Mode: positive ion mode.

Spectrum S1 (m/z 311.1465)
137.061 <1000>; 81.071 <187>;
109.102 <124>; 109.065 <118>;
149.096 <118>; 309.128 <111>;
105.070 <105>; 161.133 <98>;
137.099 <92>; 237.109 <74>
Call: By mass alone: 161.133 C12H17+, 109.102 C8H13+, 105.070 C8H9+, 81.071 C6H9+. It comes off at 317 s.

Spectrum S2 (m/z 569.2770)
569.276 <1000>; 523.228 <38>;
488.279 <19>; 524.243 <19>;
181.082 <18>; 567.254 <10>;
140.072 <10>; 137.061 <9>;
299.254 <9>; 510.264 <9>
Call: By mass alone: 140.072 C7H10NO2+. It comes off at 353 s.

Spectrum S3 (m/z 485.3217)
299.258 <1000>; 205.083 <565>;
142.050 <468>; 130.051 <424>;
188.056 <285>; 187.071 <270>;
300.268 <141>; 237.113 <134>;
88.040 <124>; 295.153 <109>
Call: Likely formula C25H44N2O7 ([M+H]+, ion C25H45N2O7+). Likely class: Carboxylic acids and derivatives. A better scan would help confirm this. Confidence 0.90. It comes off at 364 s.
Peak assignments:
- 88.040 C3H6NO2+
- 130.051 C5H8NO3+
- 142.050 C6H8NO3+
- 188.056 C7H10NO5+
- 205.083 C7H13N2O5+
- 295.153 C11H23N2O7+ loss of C14H22
- 299.258 C18H35O3+ loss of C7H10N2O4

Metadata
Organism: Ceratotherium simum simum
Mass spectrometer: maXis
Study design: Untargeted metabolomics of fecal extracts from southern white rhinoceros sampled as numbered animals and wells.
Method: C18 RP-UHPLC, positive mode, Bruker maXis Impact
Extract: methanol
Material: feces
Data set: SD Zoo - TheWilds - Maxis
Repository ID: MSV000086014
